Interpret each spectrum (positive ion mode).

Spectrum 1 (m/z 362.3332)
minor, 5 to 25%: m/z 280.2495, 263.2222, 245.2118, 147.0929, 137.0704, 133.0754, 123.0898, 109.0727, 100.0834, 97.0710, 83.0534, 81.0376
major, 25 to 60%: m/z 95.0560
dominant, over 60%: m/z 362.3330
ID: Fragments with one fitting formula: 133.0754 C8H9N2+. Retention 306 s.

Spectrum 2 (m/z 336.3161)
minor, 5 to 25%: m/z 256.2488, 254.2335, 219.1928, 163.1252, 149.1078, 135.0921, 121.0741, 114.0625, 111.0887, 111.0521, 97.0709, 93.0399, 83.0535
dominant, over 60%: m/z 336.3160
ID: Fragments with one fitting formula: 135.0921 C8H11N2+. Retention 306 s.

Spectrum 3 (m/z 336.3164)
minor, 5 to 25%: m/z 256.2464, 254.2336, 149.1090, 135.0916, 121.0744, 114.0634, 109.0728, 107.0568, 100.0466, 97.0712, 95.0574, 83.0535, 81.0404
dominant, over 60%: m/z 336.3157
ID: Fragments with one fitting formula: 135.0916 C8H11N2+. Retention 307 s.

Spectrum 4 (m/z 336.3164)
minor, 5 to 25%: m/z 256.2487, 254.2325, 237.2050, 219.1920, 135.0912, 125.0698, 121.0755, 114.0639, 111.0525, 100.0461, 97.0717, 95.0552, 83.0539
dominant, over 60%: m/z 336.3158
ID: Fragments with one fitting formula: 135.0912 C8H11N2+, 121.0755 C7H9N2+. Retention 309 s.

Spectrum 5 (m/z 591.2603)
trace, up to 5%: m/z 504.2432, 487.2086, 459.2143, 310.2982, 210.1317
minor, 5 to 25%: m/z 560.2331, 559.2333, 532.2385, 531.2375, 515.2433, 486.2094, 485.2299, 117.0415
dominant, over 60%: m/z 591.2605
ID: Mass differences fit CH4O to 559.2333, C2H4O2 to 531.2375. Retention 316 s.

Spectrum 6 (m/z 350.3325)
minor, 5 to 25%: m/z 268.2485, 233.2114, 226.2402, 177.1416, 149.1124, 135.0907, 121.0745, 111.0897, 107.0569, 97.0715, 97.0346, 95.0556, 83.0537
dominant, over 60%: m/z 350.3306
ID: No annotation. Retention 327 s.

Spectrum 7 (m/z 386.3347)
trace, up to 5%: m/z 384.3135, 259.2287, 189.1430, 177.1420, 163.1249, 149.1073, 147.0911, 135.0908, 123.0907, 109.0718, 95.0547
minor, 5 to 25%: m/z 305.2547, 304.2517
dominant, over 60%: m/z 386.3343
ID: Fragments with one fitting formula: 149.1073 C9H13N2+, 147.0911 C9H11N2+. Retention 329 s.

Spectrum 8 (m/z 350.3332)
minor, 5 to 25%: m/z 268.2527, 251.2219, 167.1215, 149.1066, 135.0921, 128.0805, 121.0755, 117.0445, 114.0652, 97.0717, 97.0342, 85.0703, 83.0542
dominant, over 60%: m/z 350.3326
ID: Fragments with one fitting formula: 135.0921 C8H11N2+, 121.0755 C7H9N2+, 117.0445 C7H5N2+. Retention 330 s.

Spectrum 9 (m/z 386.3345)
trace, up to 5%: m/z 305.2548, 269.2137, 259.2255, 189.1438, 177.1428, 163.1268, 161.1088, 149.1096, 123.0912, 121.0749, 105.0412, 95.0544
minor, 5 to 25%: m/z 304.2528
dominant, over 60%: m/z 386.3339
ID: Fragments with one fitting formula: 123.0912 C7H11N2+. Retention 333 s.

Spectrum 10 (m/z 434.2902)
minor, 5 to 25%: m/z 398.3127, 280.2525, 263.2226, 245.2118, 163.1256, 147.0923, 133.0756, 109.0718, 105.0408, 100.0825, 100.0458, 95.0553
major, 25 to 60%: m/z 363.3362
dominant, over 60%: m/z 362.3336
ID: Mass differences fit HCl to 398.3127. Fragments with one fitting formula: 147.0923 C9H11N2+, 133.0756 C8H9N2+. Retention 337 s.

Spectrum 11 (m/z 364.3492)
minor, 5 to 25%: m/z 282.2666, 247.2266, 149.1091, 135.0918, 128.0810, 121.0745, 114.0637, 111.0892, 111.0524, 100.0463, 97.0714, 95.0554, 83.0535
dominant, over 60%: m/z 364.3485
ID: Fragments with one fitting formula: 135.0918 C8H11N2+. Retention 346 s.

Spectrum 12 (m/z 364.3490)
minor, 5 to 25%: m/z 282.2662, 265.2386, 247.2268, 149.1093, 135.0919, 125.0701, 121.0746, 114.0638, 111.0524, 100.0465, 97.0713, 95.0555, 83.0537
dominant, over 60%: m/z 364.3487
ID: Fragments with one fitting formula: 135.0919 C8H11N2+. Retention 347 s.

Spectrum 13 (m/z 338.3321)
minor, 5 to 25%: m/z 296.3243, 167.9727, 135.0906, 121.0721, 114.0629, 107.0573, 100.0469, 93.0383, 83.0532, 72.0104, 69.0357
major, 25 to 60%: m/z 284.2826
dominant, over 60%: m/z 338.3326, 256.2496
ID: No annotation. Retention 370 s.

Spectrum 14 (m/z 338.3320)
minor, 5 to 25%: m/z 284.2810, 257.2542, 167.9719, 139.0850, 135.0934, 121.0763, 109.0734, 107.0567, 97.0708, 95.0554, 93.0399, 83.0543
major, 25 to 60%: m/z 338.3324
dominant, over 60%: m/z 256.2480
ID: Fragments with one fitting formula: 121.0763 C7H9N2+. Retention 373 s.

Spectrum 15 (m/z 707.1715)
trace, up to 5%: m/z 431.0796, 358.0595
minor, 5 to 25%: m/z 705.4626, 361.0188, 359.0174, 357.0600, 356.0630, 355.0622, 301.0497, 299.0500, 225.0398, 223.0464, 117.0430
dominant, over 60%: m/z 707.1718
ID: Unassigned. Retention 374 s.

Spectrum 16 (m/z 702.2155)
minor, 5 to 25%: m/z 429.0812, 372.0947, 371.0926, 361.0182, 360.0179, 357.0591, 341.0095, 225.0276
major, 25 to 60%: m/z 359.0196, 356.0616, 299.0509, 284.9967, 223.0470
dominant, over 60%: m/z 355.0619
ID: Candidate ion formulas, none certain: C32H36N3O15+ (score 0.25, explains 97%). Retention 374 s.

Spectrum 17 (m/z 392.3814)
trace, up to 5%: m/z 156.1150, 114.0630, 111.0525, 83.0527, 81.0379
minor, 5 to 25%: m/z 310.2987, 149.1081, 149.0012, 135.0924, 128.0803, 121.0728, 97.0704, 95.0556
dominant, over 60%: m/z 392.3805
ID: Unassigned. Retention 384 s.

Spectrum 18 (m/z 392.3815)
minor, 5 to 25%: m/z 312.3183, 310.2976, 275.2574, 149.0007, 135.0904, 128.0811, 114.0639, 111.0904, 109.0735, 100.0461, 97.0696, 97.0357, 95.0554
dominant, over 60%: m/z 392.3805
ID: Not annotated. Retention 386 s.

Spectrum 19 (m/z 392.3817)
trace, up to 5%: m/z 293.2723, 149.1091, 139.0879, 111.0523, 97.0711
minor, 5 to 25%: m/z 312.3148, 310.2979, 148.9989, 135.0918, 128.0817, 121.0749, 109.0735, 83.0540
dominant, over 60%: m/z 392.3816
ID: Fragments with one fitting formula: 135.0918 C8H11N2+, 128.0817 C5H10N3O+. Retention 387 s.

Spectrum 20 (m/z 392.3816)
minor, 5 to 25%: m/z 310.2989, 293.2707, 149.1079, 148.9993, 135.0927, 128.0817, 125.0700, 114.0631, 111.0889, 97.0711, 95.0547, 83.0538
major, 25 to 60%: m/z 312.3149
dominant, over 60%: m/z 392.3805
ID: Fragments with one fitting formula: 149.1079 C9H13N2+, 128.0817 C5H10N3O+. Retention 389 s.

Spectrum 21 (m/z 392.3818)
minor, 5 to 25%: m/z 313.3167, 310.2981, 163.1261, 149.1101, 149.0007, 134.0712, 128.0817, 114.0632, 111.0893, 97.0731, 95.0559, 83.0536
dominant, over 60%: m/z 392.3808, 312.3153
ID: Fragments with one fitting formula: 134.0712 C7H8N3+, 128.0817 C5H10N3O+. Retention 393 s.

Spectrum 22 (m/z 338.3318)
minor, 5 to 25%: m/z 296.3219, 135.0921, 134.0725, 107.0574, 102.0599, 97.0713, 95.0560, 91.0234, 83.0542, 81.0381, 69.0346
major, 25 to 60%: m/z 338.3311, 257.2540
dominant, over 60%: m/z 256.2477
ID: Fragments with one fitting formula: 135.0921 C8H11N2+. Retention 409 s.

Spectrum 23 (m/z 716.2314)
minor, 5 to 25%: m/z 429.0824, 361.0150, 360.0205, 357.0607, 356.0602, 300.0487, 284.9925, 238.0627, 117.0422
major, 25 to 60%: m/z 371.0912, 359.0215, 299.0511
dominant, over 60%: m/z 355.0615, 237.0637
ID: Candidate ion formulas, none certain: C33H38N3O15+ (score 0.18, explains 100%). Retention 426 s.

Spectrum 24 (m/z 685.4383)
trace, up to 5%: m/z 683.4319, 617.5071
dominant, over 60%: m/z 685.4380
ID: Composition C42H63NaO4P+; not identified further. Another ion of the same compound would help confirm this. Retention 473 s.

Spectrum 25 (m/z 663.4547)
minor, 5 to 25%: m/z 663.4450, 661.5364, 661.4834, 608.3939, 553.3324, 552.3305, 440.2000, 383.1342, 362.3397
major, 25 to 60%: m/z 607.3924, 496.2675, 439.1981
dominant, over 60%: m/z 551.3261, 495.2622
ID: Composition C42H64O4P+; not identified further. This scan alone may not settle the call. Retention 475 s.

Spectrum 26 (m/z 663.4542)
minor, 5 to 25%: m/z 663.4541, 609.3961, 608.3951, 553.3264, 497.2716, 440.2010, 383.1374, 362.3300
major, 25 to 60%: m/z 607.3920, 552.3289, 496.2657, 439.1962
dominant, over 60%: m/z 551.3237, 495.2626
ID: Composition C42H64O4P+; not identified further. This scan alone may not settle the call. Retention 476 s.

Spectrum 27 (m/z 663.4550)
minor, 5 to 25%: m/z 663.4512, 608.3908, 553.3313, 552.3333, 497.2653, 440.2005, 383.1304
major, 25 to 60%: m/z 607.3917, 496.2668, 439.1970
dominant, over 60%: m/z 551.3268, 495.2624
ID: Composition C42H64O4P+; not identified further. This scan alone may not settle the call. Retention 478 s.

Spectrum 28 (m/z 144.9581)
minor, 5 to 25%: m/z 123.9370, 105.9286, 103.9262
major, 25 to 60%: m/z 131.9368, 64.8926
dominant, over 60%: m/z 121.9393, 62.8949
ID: Likely inorganic or metal-containing ion. Confidence 0.80. Retention 481 s.

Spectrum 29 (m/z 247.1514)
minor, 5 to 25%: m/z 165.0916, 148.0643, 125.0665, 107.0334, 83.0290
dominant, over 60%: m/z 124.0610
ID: Not annotated. Retention 541 s.

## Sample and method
Source: Moorena bouillonii
Mass spectrometer: impact HD
Study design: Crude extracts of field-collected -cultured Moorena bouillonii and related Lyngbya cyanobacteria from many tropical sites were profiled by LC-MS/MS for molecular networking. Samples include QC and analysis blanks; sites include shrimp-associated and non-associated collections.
Run details: extract: dichloromethane-methanol (2:1); material: cyanobacterial biomass; latitude and longitude as deposited: 13.44 N, 144.64 E; setting: Guam; shrimp association: nonshrimp
Title: Moorena bouillonii extracts
Tags: Cyanobacterium, Moorena bouillonii
Repository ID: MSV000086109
